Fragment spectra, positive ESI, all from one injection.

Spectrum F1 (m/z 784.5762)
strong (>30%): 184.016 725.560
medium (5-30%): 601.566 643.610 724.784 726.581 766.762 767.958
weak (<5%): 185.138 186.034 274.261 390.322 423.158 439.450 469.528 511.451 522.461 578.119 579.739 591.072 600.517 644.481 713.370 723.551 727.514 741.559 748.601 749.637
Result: Tentative composition C42H84NNaO8P+. Another ion of the same compound would help confirm this. Retention 84.8 min.

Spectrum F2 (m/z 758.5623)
strong (>30%): 184.028 [C8H9O3P+•]
medium (5-30%): 280.995 429.143 503.219 575.701 698.890 699.577 740.657
weak (<5%): 282.068 341.078 355.076 364.299 502.467 504.137 577.147 616.624 617.644 673.382 700.602 722.866 741.496
Result: Tentative composition C42H81NO8P+. Retention 85.5 min.

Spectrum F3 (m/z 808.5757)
strong (>30%): 184.030 749.546 [C44H78O7P+ loss of H6NNaO] 750.634
medium (5-30%): 537.604 625.553 [C42H73O3+] 684.723 790.698 791.757
weak (<5%): 185.138 392.434 420.384 509.547 523.412 549.695 552.210 579.522 626.541 [C39H73NNaO3+] 662.930 664.776 667.661 683.627 723.215 747.906 748.564 752.482 765.786 777.510 800.295
Result: Tentative composition C44H84NNaO8P+. Another ion of the same compound would help confirm this. Retention 84.9 min.

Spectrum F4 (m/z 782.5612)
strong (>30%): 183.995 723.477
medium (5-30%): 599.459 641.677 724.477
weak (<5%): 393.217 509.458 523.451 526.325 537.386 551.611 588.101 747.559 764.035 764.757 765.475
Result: Tentative composition C44H81NO8P+. Retention 85.6 min.

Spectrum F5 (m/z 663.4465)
strong (>30%): 439.200 [C26H32O4P+] 495.262 [C30H40O4P+]
medium (5-30%): 383.138 [C22H24O4P+] 551.324 [C34H48O4P+]
weak (<5%): 327.076
Result: [M+H]+ of C42H63O4P; probably Tris(2,4-di-tert-butylphenyl)phosphate, CC(C)(C)c1ccc(OP(=O)(Oc2ccc(C(C)(C)C)cc2C(C)(C)C)Oc2ccc(C(C)(C)C)cc2C(C)(C)C)c(C(C)(C)C)c1 or a near isomer. Class: Organic phosphoric acids and derivatives. Retention 85.6 min.
Ranked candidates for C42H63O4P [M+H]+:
- Tris(2,4-di-tert-butylphenyl)phosphate, CC(C)(C)c1ccc(OP(=O)(Oc2ccc(C(C)(C)C)cc2C(C)(C)C)Oc2ccc(C(C)(C)C)cc2C(C)(C)C)c(C(C)(C)C)c1, p=0.43
- tris(3,5-ditert-butylphenyl) phosphate, CC(C)(C)c1cc(OP(=O)(Oc2cc(C(C)(C)C)cc(C(C)(C)C)c2)Oc2cc(C(C)(C)C)cc(C(C)(C)C)c2)cc(C(C)(C)C)c1, p=0.03
- other, p=0.54

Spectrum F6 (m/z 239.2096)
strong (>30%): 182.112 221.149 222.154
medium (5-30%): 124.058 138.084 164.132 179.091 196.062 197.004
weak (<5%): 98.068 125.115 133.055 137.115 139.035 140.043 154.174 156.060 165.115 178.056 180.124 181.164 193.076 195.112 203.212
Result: Composition C14H27N2O+; not identified further. A better scan would help confirm this. Much of the strong signal is not assigned to this ion. Retention 85.0 min.

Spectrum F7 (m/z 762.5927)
strong (>30%): 184.014 [C7H7NO3P+] 663.463
medium (5-30%): 184.964 607.400 621.579 [C40H77O4+] 719.472 744.510
weak (<5%): 186.009 282.283 441.391 478.431 506.353 507.380 580.361 603.682 622.546 645.549 662.598 664.420 702.727 703.615 704.607 706.819 720.473 726.568 727.665 745.571
Result: Probably PE 37:0, C42H84NO8P, as [M+H]+. Retention 85.0 min.

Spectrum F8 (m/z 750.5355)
strong (>30%): 364.213 [C21H33O3P+•] 387.271 390.245
medium (5-30%): 361.244 365.231 609.518 626.530 732.515
weak (<5%): 184.034 185.052 266.307 366.257 385.275 386.352 388.337 391.091 392.332 551.551 603.520 624.584 662.759 690.567 691.375 692.414 707.608 733.461
Result: Composition C43H77NO7P+; not identified further. Class: Glycerophospholipids. A better scan would help confirm this. Retention 84.9 min.

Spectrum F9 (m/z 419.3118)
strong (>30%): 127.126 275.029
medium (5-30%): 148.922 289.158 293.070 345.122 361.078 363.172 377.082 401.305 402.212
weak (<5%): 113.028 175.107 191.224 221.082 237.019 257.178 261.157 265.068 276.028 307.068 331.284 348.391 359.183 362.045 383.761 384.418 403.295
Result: Tentative composition C26H43O4+. A better scan would help confirm this. Much of the strong signal is not assigned to this ion. Retention 85.2 min.

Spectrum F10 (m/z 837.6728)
strong (>30%): 654.610 [C42H81NNaO2+] 778.602 [C44H86NNaO6P+ loss of C3H9N]
medium (5-30%): 146.981 [C2H5NaO4P+] 184.072
weak (<5%): 185.075 614.618 632.628 653.591 837.675 [C47H95N2NaO6P+ (precursor)]
Result: Probably SM 42:1;O2, C47H95N2O6P, as [M+Na]+. Retention 85.2 min.

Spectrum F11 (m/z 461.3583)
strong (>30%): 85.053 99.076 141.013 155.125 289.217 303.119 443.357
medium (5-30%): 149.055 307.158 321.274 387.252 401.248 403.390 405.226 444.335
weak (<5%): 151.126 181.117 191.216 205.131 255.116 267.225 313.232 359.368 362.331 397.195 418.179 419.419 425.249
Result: Tentative composition C29H49O4+. A better scan would help confirm this. Much of the strong signal is not assigned to this ion. Retention 85.5 min.

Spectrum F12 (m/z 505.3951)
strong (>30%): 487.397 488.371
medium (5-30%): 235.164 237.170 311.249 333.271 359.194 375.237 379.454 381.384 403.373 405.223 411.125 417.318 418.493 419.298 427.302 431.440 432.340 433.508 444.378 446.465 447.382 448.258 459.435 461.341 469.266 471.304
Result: Tentative composition C30H53N2O4+. Retention 85.5 min.

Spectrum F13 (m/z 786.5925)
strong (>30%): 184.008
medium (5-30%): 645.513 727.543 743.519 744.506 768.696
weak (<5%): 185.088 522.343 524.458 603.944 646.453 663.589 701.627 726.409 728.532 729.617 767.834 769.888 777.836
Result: Tentative composition C44H85NO8P+. Retention 85.7 min.

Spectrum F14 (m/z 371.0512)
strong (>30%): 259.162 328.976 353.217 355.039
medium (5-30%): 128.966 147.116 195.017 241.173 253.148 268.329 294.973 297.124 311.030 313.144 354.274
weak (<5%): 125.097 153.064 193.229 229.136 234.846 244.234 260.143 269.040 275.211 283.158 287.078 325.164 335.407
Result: Likely metal adduct ion. A better scan would help confirm this. Retention 84.8 min.

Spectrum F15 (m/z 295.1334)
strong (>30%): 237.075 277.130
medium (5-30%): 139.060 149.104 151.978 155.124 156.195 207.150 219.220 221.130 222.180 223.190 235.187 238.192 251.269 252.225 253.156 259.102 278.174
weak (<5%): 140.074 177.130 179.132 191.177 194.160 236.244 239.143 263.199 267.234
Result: Likely siloxane background ion. A better scan would help confirm this. Retention 85.0 min.

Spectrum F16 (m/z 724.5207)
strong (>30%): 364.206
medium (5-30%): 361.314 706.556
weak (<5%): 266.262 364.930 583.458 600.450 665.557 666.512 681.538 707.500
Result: Composition C41H75NO7P+; not identified further. A better scan would help confirm this. Retention 85.1 min.

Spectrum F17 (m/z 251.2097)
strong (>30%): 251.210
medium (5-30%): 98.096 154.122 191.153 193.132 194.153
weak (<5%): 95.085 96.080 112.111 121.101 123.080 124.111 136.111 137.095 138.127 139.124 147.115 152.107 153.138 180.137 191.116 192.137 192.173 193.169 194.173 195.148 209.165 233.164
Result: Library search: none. Tentative formulas, best first: C15H27N2O+ (score 0.63, explains 88%). The first would be C15H26N2O as [M+H]+. Under C15H27N2O+: assigned ions: 195.148 C11H19N2O+, 194.153 C12H20NO+, 193.169 C12H21N2+, 193.132 C11H17N2O+, 192.173 C13H22N+, 192.137 C12H18NO+, 191.153 C12H19N2+, 180.137 C11H18NO+, 154.122 C9H16NO+, 153.138 C9H17N2+, 152.107 C9H14NO+, 147.115 C11H15+, 138.127 C9H16N+, 137.095 C9H13O+, 136.111 C9H14N+, 124.111 C8H14N+, 123.080 C8H11O+, 121.101 C9H13+, 112.111 C7H14N+, 98.096 C6H12N+, 96.080 C6H10N+, 95.085 C7H11+. Neutral losses: C4H8 to 195.148, C3H9N to 192.137. Retention 84.9 min.

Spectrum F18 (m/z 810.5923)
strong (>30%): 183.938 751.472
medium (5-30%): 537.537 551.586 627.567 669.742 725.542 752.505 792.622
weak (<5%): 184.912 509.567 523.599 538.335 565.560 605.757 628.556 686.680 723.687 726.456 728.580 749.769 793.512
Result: Tentative composition C46H85NO8P+. Much of the strong signal is not assigned to this ion. Retention 85.7 min.

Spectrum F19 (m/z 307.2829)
strong (>30%): 98.096 [C6H12N+] 138.127 [C9H16N+] 153.137 [C9H17N2+] 178.158 [C12H20N+] 250.226 [C15H28N3+ loss of C3H7N]
medium (5-30%): 179.153 [C11H19N2+] 193.168 [C12H21N2+] 195.184 [C12H23N2+] 235.215 [C15H27N2+ loss of C3H8N2] 290.257 [C18H32N3+ loss of NH3]
weak (<5%): 96.080 112.111 113.107 121.028 122.095 136.111 138.105 139.122 [C8H15N2+] 149.022 154.122 155.153 [C9H19N2+] 192.137 194.163 210.195 218.189 233.199 247.179 248.210
Result: Tentatively CCC1CC(=NN=C2CC(C)(C)NC(C)(C)C2)CC(C)(C)N1 or a related isomer (C18H34N4, [M+H]+). Retention 85.4 min.
Ranked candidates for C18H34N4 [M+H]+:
- CC1(C)CC(=NN=C2CC(C)(C)NC(C)(C)C2)CC(C)(C)N1, p=0.22
- CCC1CC(=NN=C2CC(C)(C)NC(C)(C)C2)CC(C)(C)N1, p=0.09
- other, p=0.69

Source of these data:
Organism: Mus musculus
Material: lung
Method: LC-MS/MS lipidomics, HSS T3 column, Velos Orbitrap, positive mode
Strain: C57BL/6J
Data set: Lipidomics reveals dramatic lipid compositional changes in the maturing postnatal lung
Tags: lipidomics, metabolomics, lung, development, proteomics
